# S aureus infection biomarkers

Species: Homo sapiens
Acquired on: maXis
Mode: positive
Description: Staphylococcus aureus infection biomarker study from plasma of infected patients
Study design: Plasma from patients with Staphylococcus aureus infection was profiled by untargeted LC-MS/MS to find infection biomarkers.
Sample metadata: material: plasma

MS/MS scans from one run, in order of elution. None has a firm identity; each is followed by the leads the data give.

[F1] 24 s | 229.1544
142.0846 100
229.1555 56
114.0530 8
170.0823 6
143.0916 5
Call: Ion formula C11H21N2O3+; adduct and structure open. A better scan would help confirm this. Some main peaks are unassigned, so the spectrum may be mixed.

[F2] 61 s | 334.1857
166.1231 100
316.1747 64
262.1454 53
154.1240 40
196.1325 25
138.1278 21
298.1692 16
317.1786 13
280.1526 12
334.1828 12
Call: Likely formula C15H27NO7 ([M+H]+, ion C15H28NO7+). (p = 0.89).
Peak assignments: 334.1828 C15H28NO7+ precursor | 316.1747 C15H26NO6+ (loss of H2O) | 280.1526 C15H22NO4+ (loss of 3 H2O) | 196.1325 C11H18NO2+ | 166.1231 C10H16NO+ | 138.1278 C9H16N+

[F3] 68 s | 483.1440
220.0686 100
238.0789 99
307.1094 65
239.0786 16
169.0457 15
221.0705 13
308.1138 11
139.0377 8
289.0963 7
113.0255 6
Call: [M+H]+ of C19H20F2N6O7; a weak lead is O=C(O)C1OC(OC(Cn2cncn2)(Cn2cncn2)c2ccc(F)cc2F)C(O)C(O)C1O or something close to it. Class: Organooxygen compounds. (p = 0.70).
Ranked candidates for C19H20F2N6O7 [M+H]+: O=C(O)C1OC(OC(Cn2cncn2)(Cn2cncn2)c2ccc(F)cc2F)C(O)C(O)C1O 0.70 | other 0.30
Peak assignments: 239.0786 C6H12FN4O5+

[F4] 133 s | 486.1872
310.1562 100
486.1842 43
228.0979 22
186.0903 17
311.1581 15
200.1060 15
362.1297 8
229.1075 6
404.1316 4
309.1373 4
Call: [M+H]+ of C24H27N3O8; a weak lead is Cc1nccn1CC1CCc2c(c3cccc(OC4OC(C(=O)O)C(O)C(O)C4O)c3n2C)C1=O or something close to it. Class: Indoles and derivatives. (p = 0.60).
Ranked candidates for C24H27N3O8 [M+H]+: Cc1nccn1CC1CCc2c(c3cccc(OC4OC(C(=O)O)C(O)C(O)C4O)c3n2C)C1=O 0.60 | other 0.40
Peak assignments: 486.1842 C24H28N3O8+ precursor | 404.1316 C20H22NO8+ (loss of C4H6N2) | 309.1373 C22H17N2+ | 229.1075 C11H17O5+ | 228.0979 C9H14N3O4+ | 200.1060 C13H14NO+ | 186.0903 C12H12NO+

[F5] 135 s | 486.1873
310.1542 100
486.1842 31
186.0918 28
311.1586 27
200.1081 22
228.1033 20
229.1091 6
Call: [M+H]+ of C24H27N3O8; a weak lead is Cc1nccn1CC1CCc2c(c3cccc(OC4OC(C(=O)O)C(O)C(O)C4O)c3n2C)C1=O or something close to it. Class: Indoles and derivatives. (p = 0.61).
Ranked candidates for C24H27N3O8 [M+H]+: Cc1nccn1CC1CCc2c(c3cccc(OC4OC(C(=O)O)C(O)C(O)C4O)c3n2C)C1=O 0.61 | other 0.39
Peak assignments: 486.1842 C24H28N3O8+ precursor | 310.1542 C18H20N3O2+ | 186.0918 C12H12NO+

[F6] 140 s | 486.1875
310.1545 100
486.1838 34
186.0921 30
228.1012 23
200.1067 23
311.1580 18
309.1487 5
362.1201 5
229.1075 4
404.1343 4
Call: [M+H]+ of C24H27N3O8; a weak lead is Cc1nccn1CC1CCc2c(c3cccc(OC4OC(C(=O)O)C(O)C(O)C4O)c3n2C)C1=O or something close to it. Class: Indoles and derivatives. (p = 0.61).
Ranked candidates for C24H27N3O8 [M+H]+: Cc1nccn1CC1CCc2c(c3cccc(OC4OC(C(=O)O)C(O)C(O)C4O)c3n2C)C1=O 0.61 | other 0.39
Peak assignments: 486.1838 C24H28N3O8+ precursor | 404.1343 C20H22NO8+ (loss of C4H6N2) | 310.1545 C18H20N3O2+ | 309.1487 C20H21O3+ | 228.1012 C14H14NO2+ | 200.1067 C13H14NO+ | 186.0921 C12H12NO+

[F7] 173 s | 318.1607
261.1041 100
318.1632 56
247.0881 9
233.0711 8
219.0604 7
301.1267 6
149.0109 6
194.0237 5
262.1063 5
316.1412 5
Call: Ranked ion formulas (unconfirmed): C18H25NO2P+ 0.61. If right, neutral C18H24NO2P, [M+H]+. Under C18H25NO2P+: peaks explained: 261.1041 C15H18O2P+, 247.0881 C14H16O2P+, 233.0711 C13H14O2P+. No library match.

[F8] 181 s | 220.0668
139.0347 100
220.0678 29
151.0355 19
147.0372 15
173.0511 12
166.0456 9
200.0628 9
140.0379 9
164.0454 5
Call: Ion formula probably C11H8F2N3+. This ion alone may not settle the call. (p = 0.61).
Peak assignments: 220.0678 C11H8F2N3+ precursor | 173.0511 C10H6FN2+ (loss of CH2FN) | 166.0456 C9H6F2N+ (loss of C2H2N2) | 151.0355 C9H5F2+ (loss of C2H3N3) | 139.0347 C8H5F2+ (loss of C3H3N3)

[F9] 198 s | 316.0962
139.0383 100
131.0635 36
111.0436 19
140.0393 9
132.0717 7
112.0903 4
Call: Ranked ion formulas (unconfirmed): C12H18N3O5S+ 0.44. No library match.

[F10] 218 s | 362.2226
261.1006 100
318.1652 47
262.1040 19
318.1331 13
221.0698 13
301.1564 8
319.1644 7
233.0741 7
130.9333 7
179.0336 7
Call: Ion formula probably C23H28N3O+. A better scan would help confirm this. (p = 0.77).
Peak assignments: 261.1006 C17H13N2O+ | 221.0698 C14H9N2O+

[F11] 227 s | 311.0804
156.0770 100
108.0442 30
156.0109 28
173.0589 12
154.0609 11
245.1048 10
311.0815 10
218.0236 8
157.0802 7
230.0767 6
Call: [M+H]+ of C12H14N4O4S, probably Sulfadimethoxine, COc1cc(NS(=O)(=O)c2ccc(N)cc2)nc(OC)n1. Class: Benzene and substituted derivatives. (p = 0.78).
Ranked candidates for C12H14N4O4S [M+H]+: Sulfadimethoxine, COc1cc(NS(=O)(=O)c2ccc(N)cc2)nc(OC)n1 0.78 | sulphamoprine, COc1cc(OC)nc(NS(=O)(=O)c2ccc(N)cc2)n1 0.09 | Sulfadoxine, COc1ncnc(NS(=O)(=O)c2ccc(N)cc2)c1OC 0.05 | other 0.08
Peak assignments: 311.0815 C12H15N4O4S+ precursor | 218.0236 C6H8N3O4S+ from *S(=O)(=O)Nc1cc(OC)nc(OC)n1 | 156.0770 C6H10N3O2+ from *Nc1cc(OC)nc(OC)n1 | 156.0109 C6H6NO2S+ from *S(=O)(=O)c1ccc(N)cc1 | 154.0609 C6H8N3O2+ from *Nc1cc(OC)nc(OC)n1 | 108.0442 C6H6NO+

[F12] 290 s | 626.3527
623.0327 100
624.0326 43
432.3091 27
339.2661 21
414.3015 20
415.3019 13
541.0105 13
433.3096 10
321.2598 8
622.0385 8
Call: Likely formula C32H51NO11 ([M+H]+, ion C32H52NO11+). Some main peaks are unassigned, so the spectrum may be mixed.

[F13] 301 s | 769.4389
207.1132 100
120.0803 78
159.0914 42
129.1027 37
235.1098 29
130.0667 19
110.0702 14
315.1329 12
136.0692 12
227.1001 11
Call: Low-mass fragments fit 159.0914 C10H11N2+, 129.1027 C6H13N2O+, 120.0803 C8H10N+. Possible markers: 159.0914 (tryptophan immonium), 120.0803 (phenylalanine immonium). No confident formula. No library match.

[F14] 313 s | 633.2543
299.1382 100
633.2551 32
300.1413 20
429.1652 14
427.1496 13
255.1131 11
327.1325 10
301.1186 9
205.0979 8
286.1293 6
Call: Ion formula probably C33H37N4O9+. (p = 0.66).
Peak assignments: 633.2551 C33H37N4O9+ precursor | 429.1652 C22H25N2O7+ | 427.1496 C22H23N2O7+ | 327.1325 C18H19N2O4+ | 301.1186 C16H17N2O4+ | 299.1382 C17H19N2O3+ | 286.1293 C13H20NO6+ | 255.1131 C15H15N2O2+ | 205.0979 C11H13N2O2+

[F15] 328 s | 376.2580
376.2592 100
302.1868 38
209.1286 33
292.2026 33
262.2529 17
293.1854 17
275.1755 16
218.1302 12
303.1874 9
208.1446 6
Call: [M+H]+ of C21H33N3O3; best candidate, uncertain: CC(C)(C)C(=O)Nc1cc(NC(=O)C(C)(C)C)cc(NC(=O)C(C)(C)C)c1. Class: Benzene and substituted derivatives. (p = 0.70).
Ranked candidates for C21H33N3O3 [M+H]+: CC(C)(C)C(=O)Nc1cc(NC(=O)C(C)(C)C)cc(NC(=O)C(C)(C)C)c1 0.70 | other 0.30
Peak assignments: 376.2592 C21H34N3O3+ precursor | 302.1868 C17H24N3O2+ (loss of C4H10O) | 293.1854 C16H25N2O3+ (loss of C5H9N) | 292.2026 C16H26N3O2+ (loss of C5H8O) | 275.1755 C16H23N2O2+ | 262.2529 C18H32N+ | 218.1302 C14H18O2+• | 209.1286 C11H17N2O2+ | 208.1446 C11H18N3O+

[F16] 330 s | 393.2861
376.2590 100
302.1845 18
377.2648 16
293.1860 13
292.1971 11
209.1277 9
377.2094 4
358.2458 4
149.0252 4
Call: [M+NH4]+ of C21H33N3O3; best candidate, uncertain: CC(C)(C)C(=O)Nc1cc(NC(=O)C(C)(C)C)cc(NC(=O)C(C)(C)C)c1. Class: Benzene and substituted derivatives. (p = 0.66).
Ranked candidates for C21H33N3O3 [M+NH4]+: CC(C)(C)C(=O)Nc1cc(NC(=O)C(C)(C)C)cc(NC(=O)C(C)(C)C)c1 0.66 | N-[3,5-bis(2-methylbutanoylamino)phenyl]-2-methylbutanamide, CCC(C)C(=O)Nc1cc(NC(=O)C(C)CC)cc(NC(=O)C(C)CC)c1 0.05 | other 0.29
Peak assignments: 376.2590 C21H34N3O3+ (loss of NH3) | 293.1860 C16H25N2O3+ | 209.1277 C11H17N2O2+

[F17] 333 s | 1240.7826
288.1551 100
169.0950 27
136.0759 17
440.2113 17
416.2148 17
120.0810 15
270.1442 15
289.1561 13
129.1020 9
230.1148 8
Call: Low-mass fragments fit 136.0759 C8H10NO+, 120.0810 C8H10N+. Possible markers: 136.0759 (tyrosine immonium), 120.0810 (phenylalanine immonium). No confident formula. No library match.

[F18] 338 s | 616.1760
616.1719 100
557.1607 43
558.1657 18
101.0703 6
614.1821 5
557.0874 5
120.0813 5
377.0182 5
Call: Low-mass fragments fit 120.0813 C8H10N+, 101.0703 C4H9N2O+. No confident formula. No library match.

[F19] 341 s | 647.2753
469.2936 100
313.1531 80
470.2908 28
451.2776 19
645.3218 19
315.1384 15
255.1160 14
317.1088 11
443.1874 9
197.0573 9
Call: No confident formula. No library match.

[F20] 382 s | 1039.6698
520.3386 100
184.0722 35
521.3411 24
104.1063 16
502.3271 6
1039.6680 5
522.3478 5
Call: Ion formula probably C52H101N2O14P2+. Some main peaks are unassigned, so the spectrum may be mixed.

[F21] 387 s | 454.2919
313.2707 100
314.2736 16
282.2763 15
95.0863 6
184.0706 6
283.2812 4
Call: Ion formula C21H45NO7P+; adduct and structure open. A better scan would help confirm this.

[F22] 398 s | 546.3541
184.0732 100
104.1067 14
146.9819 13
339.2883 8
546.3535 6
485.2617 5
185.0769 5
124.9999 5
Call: Probably LPC 20:3, C28H52NO7P, as [M+H]+. (p = 0.73).
Peak assignments: 546.3535 C28H53NO7P+ precursor | 339.2883 C21H39O3+ | 124.9999 C2H6O4P+ | 104.1067 C5H14NO+

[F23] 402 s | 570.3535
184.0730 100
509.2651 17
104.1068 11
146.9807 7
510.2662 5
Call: Probably LPC 22:5, C30H52NO7P, as [M+H]+. (p = 0.86).
Peak assignments: 104.1068 C5H14NO+

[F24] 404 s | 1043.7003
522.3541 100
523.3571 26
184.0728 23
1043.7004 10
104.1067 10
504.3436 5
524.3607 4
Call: Ion formula C52H105N2O14P2+; adduct and structure open. Some main peaks are unassigned, so the spectrum may be mixed.

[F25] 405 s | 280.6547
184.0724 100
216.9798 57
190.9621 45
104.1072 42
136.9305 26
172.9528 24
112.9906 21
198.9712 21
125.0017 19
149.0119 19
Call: No confident formula. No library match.

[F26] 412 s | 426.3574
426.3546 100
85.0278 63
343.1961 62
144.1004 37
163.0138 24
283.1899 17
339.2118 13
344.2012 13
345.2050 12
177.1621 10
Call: Ion formula C25H48NO4+; adduct and structure open.

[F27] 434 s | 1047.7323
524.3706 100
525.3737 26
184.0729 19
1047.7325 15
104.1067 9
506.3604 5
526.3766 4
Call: Ion formula C52H109N2O14P2+; adduct and structure open. Some main peaks are unassigned, so the spectrum may be mixed.

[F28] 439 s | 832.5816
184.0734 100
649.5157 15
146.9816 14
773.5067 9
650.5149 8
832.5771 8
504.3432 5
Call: Ion formula probably C46H84NNaO8P+. Class: Glycerophospholipids. (p = 0.61).
Peak assignments: 832.5771 C46H84NNaO8P+ precursor | 773.5067 C43H75NaO8P+ (loss of C3H9N) | 146.9816 C2H5NaO4P+

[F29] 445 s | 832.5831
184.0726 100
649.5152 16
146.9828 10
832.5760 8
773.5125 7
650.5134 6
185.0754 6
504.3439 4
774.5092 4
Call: Ion formula probably C46H84NNaO8P+. Class: Glycerophospholipids. (p = 0.61).
Peak assignments: 832.5760 C46H84NNaO8P+ precursor | 773.5125 C43H75NaO8P+ (loss of C3H9N)

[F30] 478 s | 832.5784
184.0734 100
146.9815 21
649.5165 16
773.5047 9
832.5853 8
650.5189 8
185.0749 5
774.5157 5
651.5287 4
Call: Ion formula probably C46H84NNaO8P+. Class: Glycerophospholipids. (p = 0.61).
Peak assignments: 832.5853 C46H84NNaO8P+ precursor | 773.5047 C43H75NaO8P+ (loss of C3H9N) | 146.9815 C2H5NaO4P+

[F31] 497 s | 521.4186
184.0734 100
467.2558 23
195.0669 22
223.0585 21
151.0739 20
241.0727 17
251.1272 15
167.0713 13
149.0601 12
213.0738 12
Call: No confident formula. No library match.

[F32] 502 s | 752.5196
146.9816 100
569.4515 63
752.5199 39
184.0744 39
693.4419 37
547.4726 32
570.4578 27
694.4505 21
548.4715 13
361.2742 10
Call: Ion formula probably C42H75NO8P+.

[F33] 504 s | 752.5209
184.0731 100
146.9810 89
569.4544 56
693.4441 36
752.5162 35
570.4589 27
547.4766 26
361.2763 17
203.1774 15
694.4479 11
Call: Ion formula probably C42H75NO8P+. (p = 0.50).
Peak assignments: 752.5162 C42H75NO8P+ precursor | 547.4766 C38H61NO+• | 361.2763 C26H35N+•

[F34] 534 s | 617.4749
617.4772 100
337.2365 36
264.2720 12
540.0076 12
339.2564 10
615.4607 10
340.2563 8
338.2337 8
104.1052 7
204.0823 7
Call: Ion formula probably C36H66NaO6+. A better scan would help confirm this.
